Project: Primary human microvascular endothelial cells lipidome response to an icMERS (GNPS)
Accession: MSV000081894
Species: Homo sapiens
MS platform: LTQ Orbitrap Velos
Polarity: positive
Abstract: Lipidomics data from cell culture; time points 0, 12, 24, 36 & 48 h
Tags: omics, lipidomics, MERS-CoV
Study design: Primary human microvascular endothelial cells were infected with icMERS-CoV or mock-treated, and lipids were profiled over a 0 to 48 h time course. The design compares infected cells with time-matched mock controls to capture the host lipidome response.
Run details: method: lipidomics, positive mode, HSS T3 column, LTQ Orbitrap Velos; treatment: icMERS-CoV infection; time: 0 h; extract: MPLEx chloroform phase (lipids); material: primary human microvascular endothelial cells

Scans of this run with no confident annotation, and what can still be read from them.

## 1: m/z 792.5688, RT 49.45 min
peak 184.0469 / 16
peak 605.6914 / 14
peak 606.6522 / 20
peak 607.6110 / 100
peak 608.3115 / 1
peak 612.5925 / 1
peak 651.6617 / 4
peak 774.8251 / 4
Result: Ion formula probably C42H83NO10P+. This scan alone may not settle the call.

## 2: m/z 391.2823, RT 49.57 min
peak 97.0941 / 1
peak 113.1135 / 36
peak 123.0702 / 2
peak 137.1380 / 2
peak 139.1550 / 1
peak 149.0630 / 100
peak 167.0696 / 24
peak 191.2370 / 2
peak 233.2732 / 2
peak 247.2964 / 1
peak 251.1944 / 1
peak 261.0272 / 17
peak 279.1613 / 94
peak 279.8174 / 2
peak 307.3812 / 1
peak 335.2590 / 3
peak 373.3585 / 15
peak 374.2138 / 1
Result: Ion C24H39O4+, likely [M+H]+ of C24H38O4; structure open. Some main peaks are unassigned, so the spectrum may be mixed.

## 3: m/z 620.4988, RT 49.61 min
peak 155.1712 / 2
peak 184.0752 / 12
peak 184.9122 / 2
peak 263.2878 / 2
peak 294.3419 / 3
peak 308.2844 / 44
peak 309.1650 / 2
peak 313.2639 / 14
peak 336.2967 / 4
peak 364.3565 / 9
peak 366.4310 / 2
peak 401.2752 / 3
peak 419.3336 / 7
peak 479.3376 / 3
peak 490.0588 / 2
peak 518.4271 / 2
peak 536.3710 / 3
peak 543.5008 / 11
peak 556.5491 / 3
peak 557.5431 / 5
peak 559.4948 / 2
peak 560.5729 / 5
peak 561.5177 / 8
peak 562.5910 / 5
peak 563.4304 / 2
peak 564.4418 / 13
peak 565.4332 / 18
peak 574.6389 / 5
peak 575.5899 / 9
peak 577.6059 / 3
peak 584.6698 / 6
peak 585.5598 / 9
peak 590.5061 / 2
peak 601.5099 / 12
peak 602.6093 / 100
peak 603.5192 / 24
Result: Ion formula probably C34H71NO6P+.

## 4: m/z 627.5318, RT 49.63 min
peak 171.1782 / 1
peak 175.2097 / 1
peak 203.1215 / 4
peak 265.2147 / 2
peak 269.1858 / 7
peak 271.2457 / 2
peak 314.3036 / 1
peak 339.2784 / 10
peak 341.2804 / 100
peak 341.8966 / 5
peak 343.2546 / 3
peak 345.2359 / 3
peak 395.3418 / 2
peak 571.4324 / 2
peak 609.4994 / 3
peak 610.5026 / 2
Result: Ion formula C41H71O4+; adduct and structure open. This scan alone may not settle the call. Some main peaks are unassigned, so the spectrum may be mixed.

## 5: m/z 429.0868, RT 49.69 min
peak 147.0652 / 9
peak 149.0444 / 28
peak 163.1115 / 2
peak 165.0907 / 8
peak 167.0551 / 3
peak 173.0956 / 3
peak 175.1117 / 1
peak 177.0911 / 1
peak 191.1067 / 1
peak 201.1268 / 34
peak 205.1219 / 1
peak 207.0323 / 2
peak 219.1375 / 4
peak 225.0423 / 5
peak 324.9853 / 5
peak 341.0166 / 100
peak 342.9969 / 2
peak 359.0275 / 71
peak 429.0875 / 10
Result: Reads as siloxane background ion.

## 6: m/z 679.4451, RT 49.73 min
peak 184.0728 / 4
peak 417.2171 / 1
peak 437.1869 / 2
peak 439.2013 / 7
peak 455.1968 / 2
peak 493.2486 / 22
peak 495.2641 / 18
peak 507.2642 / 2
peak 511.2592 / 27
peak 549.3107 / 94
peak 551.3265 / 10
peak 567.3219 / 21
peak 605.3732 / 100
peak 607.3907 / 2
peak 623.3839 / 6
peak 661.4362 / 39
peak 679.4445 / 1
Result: Tentative formulas, best first: C42H64O5P+ (score 0.45, explains 100%); C32H63N4O11+ (score 0.15, explains 100%). Losses from the precursor: H2O to 661.4362.

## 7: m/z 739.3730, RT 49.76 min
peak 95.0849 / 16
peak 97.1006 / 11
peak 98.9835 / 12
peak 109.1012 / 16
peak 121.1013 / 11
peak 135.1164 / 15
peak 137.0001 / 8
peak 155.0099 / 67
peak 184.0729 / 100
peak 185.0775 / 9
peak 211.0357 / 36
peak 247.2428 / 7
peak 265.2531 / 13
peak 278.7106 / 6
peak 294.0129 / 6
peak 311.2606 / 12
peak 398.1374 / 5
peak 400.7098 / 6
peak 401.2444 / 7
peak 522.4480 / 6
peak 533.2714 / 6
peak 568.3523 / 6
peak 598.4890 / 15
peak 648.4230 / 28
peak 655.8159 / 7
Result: Low-mass fragments fit 135.1164 C10H15+, 121.1013 C9H13+, 109.1012 C8H13+, 97.1006 C7H13+, 95.0849 C7H11+.

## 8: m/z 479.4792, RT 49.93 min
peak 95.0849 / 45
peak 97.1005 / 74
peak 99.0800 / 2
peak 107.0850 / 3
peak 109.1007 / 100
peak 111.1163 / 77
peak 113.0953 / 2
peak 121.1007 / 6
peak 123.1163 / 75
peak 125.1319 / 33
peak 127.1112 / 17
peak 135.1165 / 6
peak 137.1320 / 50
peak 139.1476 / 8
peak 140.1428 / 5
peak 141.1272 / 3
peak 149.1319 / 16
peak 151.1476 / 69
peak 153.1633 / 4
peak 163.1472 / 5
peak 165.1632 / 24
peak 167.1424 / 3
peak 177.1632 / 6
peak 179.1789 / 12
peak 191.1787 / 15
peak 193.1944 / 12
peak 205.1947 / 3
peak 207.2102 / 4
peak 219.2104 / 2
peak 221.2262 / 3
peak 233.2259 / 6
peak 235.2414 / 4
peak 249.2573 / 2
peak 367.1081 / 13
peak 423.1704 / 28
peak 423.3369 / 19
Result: Ion formula probably C32H63O2+. This scan alone may not settle the call.
Peaks:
  m/z 95.0849 C7H11+
  m/z 97.1005 C7H13+
  m/z 109.1007 C8H13+
  m/z 111.1163 C8H15+
  m/z 121.1007 C9H13+
  m/z 123.1163 C9H15+
  m/z 125.1319 C9H17+
  m/z 127.1112 C8H15O+
  m/z 135.1165 C10H15+
  m/z 137.1320 C10H17+
  m/z 139.1476 C10H19+
  m/z 149.1319 C11H17+
  m/z 151.1476 C11H19+
  m/z 153.1633 C11H21+
  m/z 163.1472 C12H19+
  m/z 165.1632 C12H21+
  m/z 177.1632 C13H21+
  m/z 179.1789 C13H23+
  m/z 191.1787 C14H23+
  m/z 193.1944 C14H25+
  m/z 207.2102 C15H27+
  m/z 233.2259 C17H29+

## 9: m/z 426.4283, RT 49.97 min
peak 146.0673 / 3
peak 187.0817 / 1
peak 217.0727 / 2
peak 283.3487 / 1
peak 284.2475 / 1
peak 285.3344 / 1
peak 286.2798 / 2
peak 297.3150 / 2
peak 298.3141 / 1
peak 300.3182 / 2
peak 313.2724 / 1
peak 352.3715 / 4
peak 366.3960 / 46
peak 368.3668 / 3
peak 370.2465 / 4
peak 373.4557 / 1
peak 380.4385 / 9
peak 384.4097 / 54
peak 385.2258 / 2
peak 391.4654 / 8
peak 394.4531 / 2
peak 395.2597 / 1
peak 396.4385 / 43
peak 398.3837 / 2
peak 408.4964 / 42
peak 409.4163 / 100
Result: Ion formula C27H56NO2+; adduct and structure open. This scan alone may not settle the call. Some main peaks are unassigned, so the spectrum may be mixed.

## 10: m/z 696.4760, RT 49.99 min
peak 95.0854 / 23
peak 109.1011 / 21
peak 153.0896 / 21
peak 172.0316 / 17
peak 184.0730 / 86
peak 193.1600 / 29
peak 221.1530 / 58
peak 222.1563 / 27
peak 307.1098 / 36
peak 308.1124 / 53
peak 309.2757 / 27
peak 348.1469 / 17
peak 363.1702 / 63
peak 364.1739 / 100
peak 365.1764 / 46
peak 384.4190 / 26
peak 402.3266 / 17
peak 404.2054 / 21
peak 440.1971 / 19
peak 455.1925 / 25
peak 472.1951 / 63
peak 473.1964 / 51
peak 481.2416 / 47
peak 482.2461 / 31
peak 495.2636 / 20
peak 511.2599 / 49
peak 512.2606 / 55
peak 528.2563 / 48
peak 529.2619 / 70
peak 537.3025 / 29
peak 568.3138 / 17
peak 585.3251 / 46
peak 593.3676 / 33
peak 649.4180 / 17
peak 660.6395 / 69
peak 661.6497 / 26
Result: Low-mass fragments fit 109.1011 C8H13+, 95.0854 C7H11+.

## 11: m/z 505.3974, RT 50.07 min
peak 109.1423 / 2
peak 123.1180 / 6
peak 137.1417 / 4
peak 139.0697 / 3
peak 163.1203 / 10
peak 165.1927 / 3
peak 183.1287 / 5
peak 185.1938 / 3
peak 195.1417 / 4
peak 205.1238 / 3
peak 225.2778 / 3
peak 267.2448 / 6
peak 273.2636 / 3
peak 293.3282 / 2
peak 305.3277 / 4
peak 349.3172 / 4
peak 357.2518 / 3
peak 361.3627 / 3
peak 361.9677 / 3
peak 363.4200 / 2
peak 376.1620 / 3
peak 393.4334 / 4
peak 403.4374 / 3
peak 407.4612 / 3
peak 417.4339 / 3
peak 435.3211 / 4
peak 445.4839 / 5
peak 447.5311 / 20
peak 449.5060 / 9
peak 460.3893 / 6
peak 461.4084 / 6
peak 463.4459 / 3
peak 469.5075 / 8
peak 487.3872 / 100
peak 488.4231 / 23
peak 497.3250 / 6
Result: Ion formula probably C30H53N2O4+.
Peaks:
  m/z 461.4084 C29H53N2O2+ loss of CO2
  m/z 487.3872 C30H51N2O3+ loss of H2O

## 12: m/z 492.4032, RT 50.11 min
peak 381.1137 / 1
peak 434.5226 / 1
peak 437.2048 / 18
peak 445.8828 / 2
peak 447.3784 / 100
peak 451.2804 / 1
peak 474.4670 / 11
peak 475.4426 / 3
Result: Ion formula probably C30H54NO4+. This scan alone may not settle the call. Some main peaks are unassigned, so the spectrum may be mixed.

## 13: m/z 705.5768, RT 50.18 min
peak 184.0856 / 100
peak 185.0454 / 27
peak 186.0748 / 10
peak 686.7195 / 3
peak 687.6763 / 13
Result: Ion formula probably C40H82O7P+. This scan alone may not settle the call.

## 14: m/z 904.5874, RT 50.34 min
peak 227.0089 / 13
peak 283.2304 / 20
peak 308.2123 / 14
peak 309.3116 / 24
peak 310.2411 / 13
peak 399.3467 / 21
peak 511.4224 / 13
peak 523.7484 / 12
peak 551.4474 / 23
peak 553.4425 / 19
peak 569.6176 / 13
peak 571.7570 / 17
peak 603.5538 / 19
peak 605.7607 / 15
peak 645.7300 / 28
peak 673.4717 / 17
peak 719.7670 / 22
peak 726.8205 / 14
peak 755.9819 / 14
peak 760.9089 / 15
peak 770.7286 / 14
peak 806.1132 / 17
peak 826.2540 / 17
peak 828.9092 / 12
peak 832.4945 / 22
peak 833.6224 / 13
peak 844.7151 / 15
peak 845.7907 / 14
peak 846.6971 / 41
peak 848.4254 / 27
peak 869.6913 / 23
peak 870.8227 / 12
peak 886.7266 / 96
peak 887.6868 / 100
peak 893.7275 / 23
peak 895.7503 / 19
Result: Ion formula probably C47H87NO13P+. Some main peaks are unassigned, so the spectrum may be mixed.

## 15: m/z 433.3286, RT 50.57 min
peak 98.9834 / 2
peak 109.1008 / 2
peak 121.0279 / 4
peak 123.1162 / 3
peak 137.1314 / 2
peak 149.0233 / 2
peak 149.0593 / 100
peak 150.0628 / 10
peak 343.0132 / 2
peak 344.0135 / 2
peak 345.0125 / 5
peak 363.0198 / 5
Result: Ion formula probably C27H45O4+.
Peaks:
  m/z 121.0279 C7H5O2+
  m/z 149.0593 C9H9O2+

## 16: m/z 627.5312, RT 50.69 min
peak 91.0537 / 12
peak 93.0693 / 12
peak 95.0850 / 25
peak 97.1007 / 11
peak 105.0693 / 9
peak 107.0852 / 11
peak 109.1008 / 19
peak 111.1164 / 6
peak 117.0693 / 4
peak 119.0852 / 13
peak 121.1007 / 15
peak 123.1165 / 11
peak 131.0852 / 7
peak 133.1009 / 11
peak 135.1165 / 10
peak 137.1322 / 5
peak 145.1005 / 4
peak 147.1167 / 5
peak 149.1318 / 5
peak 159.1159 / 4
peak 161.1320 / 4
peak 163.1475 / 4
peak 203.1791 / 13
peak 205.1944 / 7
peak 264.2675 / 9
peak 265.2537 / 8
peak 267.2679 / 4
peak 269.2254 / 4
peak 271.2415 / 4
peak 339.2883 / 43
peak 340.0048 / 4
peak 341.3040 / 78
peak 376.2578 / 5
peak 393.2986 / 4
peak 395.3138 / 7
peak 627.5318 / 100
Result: Ion formula probably C41H71O4+.
Peaks:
  m/z 91.0537 C7H7+
  m/z 93.0693 C7H9+
  m/z 95.0850 C7H11+
  m/z 97.1007 C7H13+
  m/z 105.0693 C8H9+
  m/z 107.0852 C8H11+
  m/z 109.1008 C8H13+
  m/z 111.1164 C8H15+
  m/z 117.0693 C9H9+
  m/z 119.0852 C9H11+
  m/z 121.1007 C9H13+
  m/z 123.1165 C9H15+
  m/z 131.0852 C10H11+
  m/z 133.1009 C10H13+
  m/z 135.1165 C10H15+
  m/z 137.1322 C10H17+
  m/z 145.1005 C11H13+
  m/z 147.1167 C11H15+
  m/z 149.1318 C11H17+
  m/z 159.1159 C12H15+
  m/z 161.1320 C12H17+
  m/z 163.1475 C12H19+
  m/z 203.1791 C15H23+
  m/z 205.1944 C15H25+
  m/z 267.2679 C18H35O+
  m/z 269.2254 C20H29+
  m/z 271.2415 C20H31+
  m/z 339.2883 C21H39O3+
  m/z 341.3040 C21H41O3+
  m/z 393.2986 C24H41O4+
  m/z 395.3138 C24H43O4+
  m/z 627.5318 precursor
